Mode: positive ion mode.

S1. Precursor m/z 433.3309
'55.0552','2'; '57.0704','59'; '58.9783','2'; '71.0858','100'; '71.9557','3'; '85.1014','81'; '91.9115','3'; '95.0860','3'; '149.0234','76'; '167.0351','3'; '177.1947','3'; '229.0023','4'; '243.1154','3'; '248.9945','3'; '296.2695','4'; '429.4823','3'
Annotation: Ion C27H45O4+, likely [M+H]+ of C27H44O4; structure open. Likely class: Benzene and substituted derivatives. (p = 0.92). Retention 568 s.
Structure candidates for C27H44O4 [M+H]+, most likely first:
- CC(C)CCCCCCCOC(=O)c1ccccc1C(=O)OCCCCCCC(C)C 0.14
- 2-O-decyl 1-O-nonyl benzene-1,2-dicarboxylate, CCCCCCCCCCOC(=O)c1ccccc1C(=O)OCCCCCCCCC 0.09
- something else 0.77
Fragment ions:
- 149.0234 C8H5O3+
- 85.1014 C6H13+
- 71.0858 C5H11+
- 57.0704 C4H9+

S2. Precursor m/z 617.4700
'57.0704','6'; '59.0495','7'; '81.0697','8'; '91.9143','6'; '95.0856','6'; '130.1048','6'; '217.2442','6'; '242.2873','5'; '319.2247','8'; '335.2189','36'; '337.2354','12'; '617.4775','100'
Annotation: By mass alone: 95.0856 C7H11+, 81.0697 C6H9+, 59.0495 C3H7O+, 57.0704 C4H9+. No formula scored well. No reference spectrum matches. Retention 570 s.

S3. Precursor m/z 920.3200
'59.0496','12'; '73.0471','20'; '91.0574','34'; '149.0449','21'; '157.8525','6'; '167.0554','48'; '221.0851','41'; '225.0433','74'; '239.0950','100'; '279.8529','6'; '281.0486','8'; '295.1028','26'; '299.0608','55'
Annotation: Likely siloxane background ion. (p = 0.95). Retention 571 s.

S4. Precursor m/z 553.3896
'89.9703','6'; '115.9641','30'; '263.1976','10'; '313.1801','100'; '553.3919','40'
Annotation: Likely CCCCCCCCCCCCOC(=O)CCSCCC(=O)OCCCCCCC(O)CCCCC or a close isomer (C30H58O5S, [M+Na]+). Likely class: Carboxylic acids and derivatives. Another ion of the same compound would help confirm this. (p = 0.81). Retention 584 s.
Fragment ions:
- 553.3919 C30H58NaO5S+ precursor
- 313.1801 C15H30NaO3S+
- 263.1976 C15H28NaO2+

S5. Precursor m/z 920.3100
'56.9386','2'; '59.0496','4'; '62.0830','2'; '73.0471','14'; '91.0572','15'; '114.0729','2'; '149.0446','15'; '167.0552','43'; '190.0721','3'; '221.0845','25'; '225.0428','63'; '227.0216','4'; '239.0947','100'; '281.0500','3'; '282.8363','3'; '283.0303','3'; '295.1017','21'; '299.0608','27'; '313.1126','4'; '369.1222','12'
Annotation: Likely siloxane background ion. (p = 0.95). Retention 601 s.

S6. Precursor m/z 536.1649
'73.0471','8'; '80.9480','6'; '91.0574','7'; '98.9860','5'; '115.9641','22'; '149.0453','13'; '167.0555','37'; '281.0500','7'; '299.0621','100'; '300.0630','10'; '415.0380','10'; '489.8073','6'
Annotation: Likely siloxane background ion. (p = 0.95). Retention 602 s.

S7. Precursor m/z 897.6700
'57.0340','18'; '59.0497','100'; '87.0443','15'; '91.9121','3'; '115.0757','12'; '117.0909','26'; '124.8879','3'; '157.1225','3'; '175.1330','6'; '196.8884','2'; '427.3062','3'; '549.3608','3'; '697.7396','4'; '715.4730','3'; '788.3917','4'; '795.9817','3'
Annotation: By mass alone: 117.0909 C6H13O2+, 115.0757 C6H11O2+, 87.0443 C4H7O2+, 59.0497 C3H7O+, 57.0340 C3H5O+. No formula scored well. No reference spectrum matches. Retention 613 s.

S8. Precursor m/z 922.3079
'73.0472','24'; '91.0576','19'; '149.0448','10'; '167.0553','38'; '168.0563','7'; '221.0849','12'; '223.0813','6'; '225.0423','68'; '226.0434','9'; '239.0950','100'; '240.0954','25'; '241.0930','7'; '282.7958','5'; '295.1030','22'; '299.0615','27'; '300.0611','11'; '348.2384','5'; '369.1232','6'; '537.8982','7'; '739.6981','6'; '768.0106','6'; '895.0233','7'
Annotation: Likely siloxane background ion. (p = 0.95). Retention 631 s.

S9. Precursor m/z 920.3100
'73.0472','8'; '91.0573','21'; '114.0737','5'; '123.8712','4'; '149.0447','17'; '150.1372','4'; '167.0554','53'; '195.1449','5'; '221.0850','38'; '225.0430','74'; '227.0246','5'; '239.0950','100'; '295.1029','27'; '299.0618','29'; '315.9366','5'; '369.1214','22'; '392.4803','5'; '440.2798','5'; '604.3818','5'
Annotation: Likely siloxane background ion. (p = 0.95). Retention 631 s.

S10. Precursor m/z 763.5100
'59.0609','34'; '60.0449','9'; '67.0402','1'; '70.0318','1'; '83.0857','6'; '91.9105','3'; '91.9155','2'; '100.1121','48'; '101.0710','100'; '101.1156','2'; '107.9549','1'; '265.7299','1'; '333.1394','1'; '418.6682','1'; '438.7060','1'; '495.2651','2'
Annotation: By mass alone: 101.0710 C4H9N2O+, 100.1121 C6H14N+, 83.0857 C6H11+, 60.0449 C2H6NO+, 59.0609 C2H7N2+. No formula scored well. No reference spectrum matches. Retention 640 s.

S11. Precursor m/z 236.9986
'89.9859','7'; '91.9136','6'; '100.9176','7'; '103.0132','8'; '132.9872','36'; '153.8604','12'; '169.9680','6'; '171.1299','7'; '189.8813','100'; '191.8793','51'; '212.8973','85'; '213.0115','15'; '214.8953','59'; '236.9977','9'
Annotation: Likely inorganic or metal-containing ion. (p = 0.80). Retention 657 s.

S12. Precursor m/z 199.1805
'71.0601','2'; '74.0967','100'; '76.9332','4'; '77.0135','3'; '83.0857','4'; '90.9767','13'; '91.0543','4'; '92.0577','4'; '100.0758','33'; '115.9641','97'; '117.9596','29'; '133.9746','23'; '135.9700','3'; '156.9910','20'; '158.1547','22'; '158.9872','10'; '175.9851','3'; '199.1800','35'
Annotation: Ion C11H23N2O+, likely [M+H]+ of C11H22N2O; structure open. Retention 675 s.

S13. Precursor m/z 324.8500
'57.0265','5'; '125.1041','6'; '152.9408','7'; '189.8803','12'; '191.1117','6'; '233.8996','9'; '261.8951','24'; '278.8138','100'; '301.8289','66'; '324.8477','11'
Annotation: Likely inorganic or metal-containing ion. (p = 0.80). Retention 685 s.

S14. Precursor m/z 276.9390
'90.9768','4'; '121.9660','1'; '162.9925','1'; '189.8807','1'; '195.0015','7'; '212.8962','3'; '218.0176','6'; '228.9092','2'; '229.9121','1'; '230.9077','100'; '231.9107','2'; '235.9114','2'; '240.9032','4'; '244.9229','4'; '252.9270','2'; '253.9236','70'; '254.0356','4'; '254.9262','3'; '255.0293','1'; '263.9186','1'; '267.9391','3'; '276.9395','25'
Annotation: Likely inorganic or metal-containing ion. (p = 0.80). Retention 708 s.

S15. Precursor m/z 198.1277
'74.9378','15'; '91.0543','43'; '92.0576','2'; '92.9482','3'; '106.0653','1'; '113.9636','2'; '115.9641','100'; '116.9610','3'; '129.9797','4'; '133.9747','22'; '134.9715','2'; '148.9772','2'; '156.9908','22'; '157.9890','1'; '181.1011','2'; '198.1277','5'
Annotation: Composition C14H16N+; not identified further. Some main peaks are unassigned, so the spectrum may be mixed. Retention 709 s.

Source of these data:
Species: Mus musculus
MS platform: Q Exactive
Study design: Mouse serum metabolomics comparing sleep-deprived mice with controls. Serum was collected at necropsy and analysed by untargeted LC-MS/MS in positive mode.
Treatment: sleep deprivation
Strain: C57BL/6N
Method: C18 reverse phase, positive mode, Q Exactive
Material: serum
Extract: methanol-water (4:1)
Title: ONR Primary - plasma
